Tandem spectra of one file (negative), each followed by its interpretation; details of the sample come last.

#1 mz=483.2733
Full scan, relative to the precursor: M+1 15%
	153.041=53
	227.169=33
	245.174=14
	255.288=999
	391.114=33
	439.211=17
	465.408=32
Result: The ion is C22H44O9P-. A better scan would help confirm this. Some main peaks are unassigned, so the spectrum may be mixed. RT = 5123 s Energy setting: 35.

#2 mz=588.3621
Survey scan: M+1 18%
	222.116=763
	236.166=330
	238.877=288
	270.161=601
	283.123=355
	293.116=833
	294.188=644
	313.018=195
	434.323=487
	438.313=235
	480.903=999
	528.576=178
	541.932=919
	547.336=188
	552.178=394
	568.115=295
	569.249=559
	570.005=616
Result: Tentative composition C34H51O8-. The selected precursor is its M+1 isotope peak. RT = 4448 s Energy setting: 35.

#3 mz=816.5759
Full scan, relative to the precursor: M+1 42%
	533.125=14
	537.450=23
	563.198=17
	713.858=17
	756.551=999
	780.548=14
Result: Tentative composition C44H83NO10P-. RT = 5248 s Energy setting: 35.

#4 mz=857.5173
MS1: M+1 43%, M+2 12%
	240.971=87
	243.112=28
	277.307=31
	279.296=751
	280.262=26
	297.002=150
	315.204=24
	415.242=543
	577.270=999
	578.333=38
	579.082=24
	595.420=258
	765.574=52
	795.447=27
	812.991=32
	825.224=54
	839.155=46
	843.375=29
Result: Tentative composition C45H78O13P-. Some main peaks are unassigned, so the spectrum may be mixed. RT = 5030 s Energy setting: 35.

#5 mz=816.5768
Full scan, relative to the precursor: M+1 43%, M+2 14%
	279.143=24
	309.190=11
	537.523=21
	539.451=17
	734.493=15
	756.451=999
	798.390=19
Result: Tentative composition C44H83NO10P-. Some main peaks are unassigned, so the spectrum may be mixed. RT = 5214 s Energy setting: 35.

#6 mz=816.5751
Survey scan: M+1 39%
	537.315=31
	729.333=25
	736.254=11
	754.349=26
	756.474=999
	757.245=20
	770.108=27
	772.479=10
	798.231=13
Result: Tentative composition C44H83NO10P-. Some main peaks are unassigned, so the spectrum may be mixed. RT = 4890 s Energy setting: 35.

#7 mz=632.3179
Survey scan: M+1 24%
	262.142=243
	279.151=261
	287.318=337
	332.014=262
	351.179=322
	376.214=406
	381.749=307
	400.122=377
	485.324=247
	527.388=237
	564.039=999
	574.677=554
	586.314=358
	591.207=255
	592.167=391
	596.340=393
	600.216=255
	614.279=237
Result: Neutral losses: HCl to 596.340, CH2O2 to 586.314. Formula: undetermined. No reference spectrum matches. RT = 4927 s Energy setting: 35.

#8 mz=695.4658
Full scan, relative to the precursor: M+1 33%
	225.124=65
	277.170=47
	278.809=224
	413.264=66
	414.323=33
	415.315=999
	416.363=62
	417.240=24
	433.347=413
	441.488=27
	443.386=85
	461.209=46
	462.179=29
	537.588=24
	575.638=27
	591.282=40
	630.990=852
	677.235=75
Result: Tentatively the lipid PA 36:4 (C39H69O8P, [M-H]-). RT = 5287 s Energy setting: 35.
Assigned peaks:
m/z 433.347 C24H50O4P-

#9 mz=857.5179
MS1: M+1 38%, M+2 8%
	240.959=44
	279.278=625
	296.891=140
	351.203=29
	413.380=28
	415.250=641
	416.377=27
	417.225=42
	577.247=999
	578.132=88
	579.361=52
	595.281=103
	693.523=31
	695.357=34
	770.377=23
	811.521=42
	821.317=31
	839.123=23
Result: Tentative composition C45H78O13P-. A better scan would help confirm this. RT = 4830 s Energy setting: 35.

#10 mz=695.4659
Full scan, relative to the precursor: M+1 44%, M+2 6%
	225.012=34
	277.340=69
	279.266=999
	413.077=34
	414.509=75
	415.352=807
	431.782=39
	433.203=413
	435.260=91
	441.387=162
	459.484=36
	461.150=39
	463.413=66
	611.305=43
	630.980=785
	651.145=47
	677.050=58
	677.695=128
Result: Tentative composition C39H68O8P-. Some main peaks are unassigned, so the spectrum may be mixed. RT = 5199 s Energy setting: 35.

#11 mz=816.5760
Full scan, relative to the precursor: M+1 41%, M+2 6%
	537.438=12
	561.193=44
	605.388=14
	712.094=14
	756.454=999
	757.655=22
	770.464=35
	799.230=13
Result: The ion is C44H83NO10P-. Some main peaks are unassigned, so the spectrum may be mixed. RT = 4487 s Energy setting: 35.

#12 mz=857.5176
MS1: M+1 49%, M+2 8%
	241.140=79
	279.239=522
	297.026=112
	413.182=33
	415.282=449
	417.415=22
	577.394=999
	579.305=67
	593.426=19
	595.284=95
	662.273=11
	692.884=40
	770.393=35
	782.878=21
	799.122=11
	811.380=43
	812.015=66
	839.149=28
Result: Tentative composition C45H78O13P-. Class: Glycerophospholipids. RT = 4915 s Energy setting: 35.
Assigned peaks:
m/z 577.394 C30H57O10-
m/z 415.282 C19H44O7P-
m/z 297.026 C12H9O9-

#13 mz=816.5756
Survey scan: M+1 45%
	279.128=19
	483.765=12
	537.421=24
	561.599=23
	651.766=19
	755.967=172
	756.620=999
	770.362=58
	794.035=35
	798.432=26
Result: The ion is C44H83NO10P-. Some main peaks are unassigned, so the spectrum may be mixed. RT = 4727 s Energy setting: 35.

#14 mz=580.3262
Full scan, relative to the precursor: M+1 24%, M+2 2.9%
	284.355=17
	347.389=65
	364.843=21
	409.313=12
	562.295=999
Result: Tentative formulas, best first: C34H46NO7- (68% of fragment height). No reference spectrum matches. RT = 5280 s Energy setting: 35.

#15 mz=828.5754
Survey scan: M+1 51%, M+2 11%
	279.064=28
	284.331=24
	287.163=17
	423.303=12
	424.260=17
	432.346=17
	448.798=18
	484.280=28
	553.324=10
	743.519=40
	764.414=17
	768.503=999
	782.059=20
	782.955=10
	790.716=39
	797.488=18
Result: Tentative composition C45H83NO10P-. Some main peaks are unassigned, so the spectrum may be mixed. RT = 5060 s Energy setting: 35.

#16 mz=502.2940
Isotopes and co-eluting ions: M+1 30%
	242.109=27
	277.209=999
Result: Tentative composition C25H45NO7P-. This ion alone may not settle the call. RT = 4530 s Energy setting: 35.

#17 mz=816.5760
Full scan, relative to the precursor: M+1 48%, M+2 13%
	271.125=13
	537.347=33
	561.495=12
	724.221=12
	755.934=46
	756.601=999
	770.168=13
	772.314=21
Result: The ion is C44H83NO10P-. RT = 4805 s Energy setting: 35.

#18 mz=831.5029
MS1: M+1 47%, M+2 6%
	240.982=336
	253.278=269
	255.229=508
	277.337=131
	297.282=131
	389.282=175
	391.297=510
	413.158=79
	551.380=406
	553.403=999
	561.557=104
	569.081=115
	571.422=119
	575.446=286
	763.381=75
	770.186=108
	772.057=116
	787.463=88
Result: Tentative composition C43H76O13P-. RT = 5306 s Energy setting: 35.
Assigned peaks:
m/z 575.446 C32H64O6P-
m/z 571.422 C32H59O8-
m/z 553.403 C32H58O5P-
m/z 551.380 C28H55O10-
m/z 413.158 C16H30O10P-
m/z 391.297 C21H44O4P-
m/z 389.282 C21H42O4P-

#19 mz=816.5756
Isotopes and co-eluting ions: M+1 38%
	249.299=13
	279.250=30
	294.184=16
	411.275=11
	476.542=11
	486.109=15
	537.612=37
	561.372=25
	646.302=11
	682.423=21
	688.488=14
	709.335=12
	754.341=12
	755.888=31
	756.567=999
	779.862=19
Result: Tentatively the lipid PC 34:2 (C42H80NO8P, [M+CH3COO]-). RT = 4635 s Energy setting: 35.
Assigned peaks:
m/z 756.567 C43H81O8P-•

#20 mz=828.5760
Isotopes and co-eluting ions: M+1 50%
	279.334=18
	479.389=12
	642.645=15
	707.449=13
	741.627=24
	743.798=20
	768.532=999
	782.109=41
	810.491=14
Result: Likely formula C44H82NO8P ([M+HCOO]-, ion C45H83NO10P-). RT = 5275 s Energy setting: 35.
Assigned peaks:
m/z 768.532 C43H77O9P-•

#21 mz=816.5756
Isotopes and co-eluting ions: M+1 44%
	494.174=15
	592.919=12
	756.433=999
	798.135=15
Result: Tentative composition C44H83NO10P-. Some main peaks are unassigned, so the spectrum may be mixed. RT = 4971 s Energy setting: 35.

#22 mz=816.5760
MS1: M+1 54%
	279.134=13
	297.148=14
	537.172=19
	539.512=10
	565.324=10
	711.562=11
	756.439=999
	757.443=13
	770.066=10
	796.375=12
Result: Tentative composition C44H83NO10P-. Some main peaks are unassigned, so the spectrum may be mixed. RT = 4830 s Energy setting: 35.

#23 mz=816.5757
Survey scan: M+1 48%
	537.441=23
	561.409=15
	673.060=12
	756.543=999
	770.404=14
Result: The ion is C44H83NO10P-. A better scan would help confirm this. Some main peaks are unassigned, so the spectrum may be mixed. RT = 5028 s Energy setting: 35.

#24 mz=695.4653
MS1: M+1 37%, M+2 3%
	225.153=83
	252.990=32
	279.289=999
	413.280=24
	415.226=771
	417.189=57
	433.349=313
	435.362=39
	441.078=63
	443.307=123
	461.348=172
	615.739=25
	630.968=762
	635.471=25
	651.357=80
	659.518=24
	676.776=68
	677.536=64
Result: Tentative composition C39H68O8P-. Some main peaks are unassigned, so the spectrum may be mixed. RT = 5251 s Energy setting: 35.

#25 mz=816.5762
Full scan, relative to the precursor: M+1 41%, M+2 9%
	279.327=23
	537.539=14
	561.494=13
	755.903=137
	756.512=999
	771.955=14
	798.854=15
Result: Tentative composition C44H83NO10P-. RT = 5113 s Energy setting: 35.

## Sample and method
Listed for the study as a whole: Petroselinum crispum, blank sample
MS platform: LTQ-FT (Thermo Fisher Scientific)
Sample metadata: tissue: shoot; cultivar: Paramount; organism: Petroselinum crispum
Study: LC-MS analysis of parsley
